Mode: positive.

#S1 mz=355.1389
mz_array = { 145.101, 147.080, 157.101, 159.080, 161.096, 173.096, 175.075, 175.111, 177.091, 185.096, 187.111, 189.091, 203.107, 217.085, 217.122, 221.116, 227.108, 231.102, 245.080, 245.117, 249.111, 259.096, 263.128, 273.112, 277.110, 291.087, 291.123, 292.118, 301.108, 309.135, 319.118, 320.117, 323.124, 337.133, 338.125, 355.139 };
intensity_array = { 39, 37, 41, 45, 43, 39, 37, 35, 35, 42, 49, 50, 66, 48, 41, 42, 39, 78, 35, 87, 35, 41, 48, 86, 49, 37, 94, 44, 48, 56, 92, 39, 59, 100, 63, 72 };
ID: Mass differences fit 2 H2O to 319.118, 3 H2O to 301.108, CH2O2 + H2O to 291.123, C6H12O6 to 175.075. Likely formula C17H22O8 ([M+H]+, ion C17H23O8+). Retention time: 241 s.

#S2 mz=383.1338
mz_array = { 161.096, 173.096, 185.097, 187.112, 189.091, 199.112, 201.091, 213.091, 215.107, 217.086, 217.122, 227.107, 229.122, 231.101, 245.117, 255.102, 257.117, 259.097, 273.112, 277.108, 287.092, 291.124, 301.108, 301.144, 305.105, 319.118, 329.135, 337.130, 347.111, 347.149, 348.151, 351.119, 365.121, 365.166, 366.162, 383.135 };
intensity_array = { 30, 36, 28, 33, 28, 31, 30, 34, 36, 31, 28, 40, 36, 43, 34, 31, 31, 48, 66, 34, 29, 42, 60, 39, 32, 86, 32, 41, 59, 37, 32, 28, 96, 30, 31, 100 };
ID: Mass differences fit CH2O2 + H2O to 319.118. Likely formula C18H22O9 ([M+H]+, ion C18H23O9+). Retention time: 241 s.

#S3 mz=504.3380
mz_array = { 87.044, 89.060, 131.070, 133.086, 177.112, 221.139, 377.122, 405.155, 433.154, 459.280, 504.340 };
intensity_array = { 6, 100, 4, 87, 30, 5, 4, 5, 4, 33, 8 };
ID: Mass differences fit C2H7N to 459.280. Fragments: 459.280 C20H43O11+, 177.112 C8H17O4+, 133.086 C6H13O3+, 89.060 C4H9O2+. Tentatively CCOCCOCCOCCOCCOCCOCCOCCOCCOCCOCCO (C22H46O11, [M+NH4]+). Class: Organooxygen compounds. Retention time: 246 s.
Candidates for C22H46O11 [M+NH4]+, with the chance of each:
- CCOCCOCCOCCOCCOCCOCCOCCOCCOCCOCCO 54%
- OCCOCCOCCOCCOCCCCOCCOCCOCCOCCOCCO 3%
- none of these 43%

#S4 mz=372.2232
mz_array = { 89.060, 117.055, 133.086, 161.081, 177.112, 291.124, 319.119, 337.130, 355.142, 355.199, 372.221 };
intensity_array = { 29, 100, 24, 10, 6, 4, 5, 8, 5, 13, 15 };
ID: [M+NH4]+ of C15H30O9, probably COC(=O)COCCOCCOCCOCCOCCOCCO. Class: Carboxylic acids and derivatives. Retention time: 247 s.
Candidates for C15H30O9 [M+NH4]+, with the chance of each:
- COC(=O)COCCOCCOCCOCCOCCOCCO 72%
- O=C(O)CCOCCOCCOCCOCCOCCOCCO 5%
- none of these 23%

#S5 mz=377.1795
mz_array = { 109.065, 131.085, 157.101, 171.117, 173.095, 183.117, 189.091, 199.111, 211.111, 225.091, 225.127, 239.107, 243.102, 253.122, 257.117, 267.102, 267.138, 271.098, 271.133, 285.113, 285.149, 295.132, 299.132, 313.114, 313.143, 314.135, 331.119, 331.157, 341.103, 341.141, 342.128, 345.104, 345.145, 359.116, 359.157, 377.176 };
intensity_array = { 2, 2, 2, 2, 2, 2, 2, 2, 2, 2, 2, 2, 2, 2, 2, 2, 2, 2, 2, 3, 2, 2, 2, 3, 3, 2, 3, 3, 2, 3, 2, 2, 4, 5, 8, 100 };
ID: Mass differences fit C6H6 to 299.132. By mass alone: 171.117 C13H15+, 157.101 C12H13+, 131.085 C10H11+, 109.065 C7H9O+. Retention time: 247 s.

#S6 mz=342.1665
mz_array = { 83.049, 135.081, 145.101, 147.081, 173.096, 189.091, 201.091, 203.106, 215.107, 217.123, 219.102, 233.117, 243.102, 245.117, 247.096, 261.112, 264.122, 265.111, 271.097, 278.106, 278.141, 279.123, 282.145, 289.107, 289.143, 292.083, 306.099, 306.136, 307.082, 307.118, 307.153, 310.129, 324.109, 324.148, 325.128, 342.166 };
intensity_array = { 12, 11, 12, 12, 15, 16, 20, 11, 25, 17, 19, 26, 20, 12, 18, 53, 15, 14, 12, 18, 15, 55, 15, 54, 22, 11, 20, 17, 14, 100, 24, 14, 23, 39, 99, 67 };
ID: Mass differences fit C2H4O2 to 282.145. Tentative composition C15H24N3O6+. A better scan would help confirm this. Retention time: 248 s.

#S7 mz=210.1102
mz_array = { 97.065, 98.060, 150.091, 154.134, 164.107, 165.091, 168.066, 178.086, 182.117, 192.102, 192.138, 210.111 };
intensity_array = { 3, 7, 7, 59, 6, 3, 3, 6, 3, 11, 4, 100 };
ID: Composition C9H17NNaO3+; not identified further. This ion alone may not settle the call. Retention time: 251 s.

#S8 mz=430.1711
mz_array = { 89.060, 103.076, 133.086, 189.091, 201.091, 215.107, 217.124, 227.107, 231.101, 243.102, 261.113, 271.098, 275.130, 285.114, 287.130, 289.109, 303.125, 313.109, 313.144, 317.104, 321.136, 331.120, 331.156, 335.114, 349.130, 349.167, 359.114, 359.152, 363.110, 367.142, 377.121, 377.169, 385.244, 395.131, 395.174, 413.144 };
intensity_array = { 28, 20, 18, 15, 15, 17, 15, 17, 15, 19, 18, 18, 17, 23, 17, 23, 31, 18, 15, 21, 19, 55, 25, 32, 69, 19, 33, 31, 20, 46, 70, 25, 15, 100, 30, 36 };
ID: Mass differences fit NH3 to 413.144. Composition C19H28NO10+; not identified further. A better scan would help confirm this. Retention time: 255 s.

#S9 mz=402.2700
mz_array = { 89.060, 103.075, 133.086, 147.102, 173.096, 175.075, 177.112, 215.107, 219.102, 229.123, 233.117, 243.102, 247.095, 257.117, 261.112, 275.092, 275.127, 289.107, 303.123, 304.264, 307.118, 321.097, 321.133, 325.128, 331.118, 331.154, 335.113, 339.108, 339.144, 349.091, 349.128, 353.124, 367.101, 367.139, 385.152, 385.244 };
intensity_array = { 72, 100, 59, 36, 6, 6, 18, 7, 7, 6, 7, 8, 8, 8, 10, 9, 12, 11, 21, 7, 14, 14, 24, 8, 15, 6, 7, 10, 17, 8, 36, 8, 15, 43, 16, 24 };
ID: Mass differences fit NH3 to 385.244. Fragments: 133.086 C6H13O3+, 103.075 C5H11O2+, 89.060 C4H9O2+. Tentatively COCCOCCOCCOCCOCCOCCOCCOCCO or a related isomer (C17H36O9, [M+NH4]+). Retention time: 256 s.
Candidates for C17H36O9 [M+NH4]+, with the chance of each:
- COCCOCCOCCOCCOCCOCCOCCOCCO 35%
- none of these 65%

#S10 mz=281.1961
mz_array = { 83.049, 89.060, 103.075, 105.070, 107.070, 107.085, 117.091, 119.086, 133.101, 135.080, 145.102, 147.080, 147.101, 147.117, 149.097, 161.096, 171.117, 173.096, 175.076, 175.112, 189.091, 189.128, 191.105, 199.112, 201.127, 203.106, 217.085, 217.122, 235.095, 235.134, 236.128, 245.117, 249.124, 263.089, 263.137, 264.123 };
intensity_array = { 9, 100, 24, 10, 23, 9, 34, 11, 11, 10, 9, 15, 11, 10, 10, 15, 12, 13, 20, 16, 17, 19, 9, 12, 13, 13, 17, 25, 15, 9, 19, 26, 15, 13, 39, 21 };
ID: Fragments: 147.101 C7H15O3+, 147.080 C10H11O+, 117.091 C6H13O2+, 107.070 C4H11O3+, 103.075 C5H11O2+, 89.060 C4H9O2+. Likely formula C13H28O6 ([M+H]+, ion C13H29O6+). Retention time: 257 s.

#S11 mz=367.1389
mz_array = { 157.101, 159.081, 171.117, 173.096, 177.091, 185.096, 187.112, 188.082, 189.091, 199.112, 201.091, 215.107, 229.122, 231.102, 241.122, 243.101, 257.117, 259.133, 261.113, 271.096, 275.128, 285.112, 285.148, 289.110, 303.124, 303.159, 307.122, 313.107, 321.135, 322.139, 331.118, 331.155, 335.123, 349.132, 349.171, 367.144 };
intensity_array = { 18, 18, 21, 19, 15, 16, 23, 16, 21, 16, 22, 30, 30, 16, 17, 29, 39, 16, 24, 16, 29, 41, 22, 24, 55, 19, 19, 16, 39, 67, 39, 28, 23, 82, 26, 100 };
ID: Mass differences fit 2 H2O to 331.118, 3 H2O to 313.107, CH2O2 + H2O to 303.124. By mass alone: 171.117 C13H15+, 157.101 C12H13+. Retention time: 260 s.

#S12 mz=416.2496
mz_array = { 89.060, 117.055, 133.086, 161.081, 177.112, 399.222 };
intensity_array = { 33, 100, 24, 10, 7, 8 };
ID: Fragments: 161.081 C7H13O4+, 133.086 C6H13O3+, 117.055 C5H9O3+, 89.060 C4H9O2+. Tentatively COC(=O)COCCOCCOCCOCCOCCOCCOCCO or a related isomer (C17H34O10, [M+NH4]+). Class: Carboxylic acids and derivatives. Retention time: 261 s.
Candidates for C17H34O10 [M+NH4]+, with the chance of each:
- COC(=O)COCCOCCOCCOCCOCCOCCOCCO 38%
- none of these 62%

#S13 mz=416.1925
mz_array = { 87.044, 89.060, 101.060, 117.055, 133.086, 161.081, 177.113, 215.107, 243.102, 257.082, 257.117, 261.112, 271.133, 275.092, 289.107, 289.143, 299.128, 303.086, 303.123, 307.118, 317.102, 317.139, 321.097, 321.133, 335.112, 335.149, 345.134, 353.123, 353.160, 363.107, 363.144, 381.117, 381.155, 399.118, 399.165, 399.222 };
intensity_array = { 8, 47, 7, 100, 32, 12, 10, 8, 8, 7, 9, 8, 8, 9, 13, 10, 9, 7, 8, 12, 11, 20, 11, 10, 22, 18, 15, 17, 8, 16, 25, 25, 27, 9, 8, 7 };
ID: Mass differences fit H2O + NH3 to 381.155. Likely formula C19H26O9 ([M+NH4]+, ion C19H30NO9+). Retention time: 263 s.

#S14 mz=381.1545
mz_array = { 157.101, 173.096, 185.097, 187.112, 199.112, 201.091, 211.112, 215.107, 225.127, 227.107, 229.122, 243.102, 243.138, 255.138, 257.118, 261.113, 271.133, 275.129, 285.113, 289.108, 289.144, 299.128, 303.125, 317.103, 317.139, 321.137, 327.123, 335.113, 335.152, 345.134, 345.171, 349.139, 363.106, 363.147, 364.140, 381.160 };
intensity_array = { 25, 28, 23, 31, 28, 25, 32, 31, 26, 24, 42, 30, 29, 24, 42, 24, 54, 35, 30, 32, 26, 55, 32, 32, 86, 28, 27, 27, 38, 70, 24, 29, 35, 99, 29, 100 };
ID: Mass differences fit 2 H2O to 345.134, C2H6O to 335.113, 3 H2O to 327.123, CH2O2 + H2O to 317.139. By mass alone: 157.101 C12H13+. Retention time: 266 s.

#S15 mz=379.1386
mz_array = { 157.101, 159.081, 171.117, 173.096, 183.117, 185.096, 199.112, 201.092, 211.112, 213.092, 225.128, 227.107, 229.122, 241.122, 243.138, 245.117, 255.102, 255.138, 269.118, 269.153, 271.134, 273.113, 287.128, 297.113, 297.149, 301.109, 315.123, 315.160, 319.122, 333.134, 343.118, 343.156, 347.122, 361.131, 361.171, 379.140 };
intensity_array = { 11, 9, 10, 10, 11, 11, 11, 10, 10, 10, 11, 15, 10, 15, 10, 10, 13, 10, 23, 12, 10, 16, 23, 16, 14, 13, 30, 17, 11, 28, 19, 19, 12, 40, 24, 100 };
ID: Mass differences fit 2 H2O to 343.118, CH2O2 + H2O to 315.123. Composition C19H23O8+; not identified further. Retention time: 267 s.

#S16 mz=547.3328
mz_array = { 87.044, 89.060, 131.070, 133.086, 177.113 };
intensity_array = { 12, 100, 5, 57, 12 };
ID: [M+H]+ of C24H50O13, probably dodecaethylene glycol, OCCOCCOCCOCCOCCOCCOCCOCCOCCOCCOCCOCCO. Class: Organooxygen compounds. Retention time: 269 s.
Candidates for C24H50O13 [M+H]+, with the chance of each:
- dodecaethylene glycol, OCCOCCOCCOCCOCCOCCOCCOCCOCCOCCOCCOCCO 82%
- none of these 18%

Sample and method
Source given for the study: environmental samples
Acquired on: Q Exactive
Preparation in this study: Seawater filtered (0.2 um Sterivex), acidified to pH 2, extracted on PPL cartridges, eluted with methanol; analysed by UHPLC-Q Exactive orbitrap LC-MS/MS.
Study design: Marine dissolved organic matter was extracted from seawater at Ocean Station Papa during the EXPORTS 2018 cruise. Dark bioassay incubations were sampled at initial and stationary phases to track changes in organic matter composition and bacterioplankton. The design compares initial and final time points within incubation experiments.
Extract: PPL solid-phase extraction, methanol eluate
Material: seawater dissolved organic matter extract
Study: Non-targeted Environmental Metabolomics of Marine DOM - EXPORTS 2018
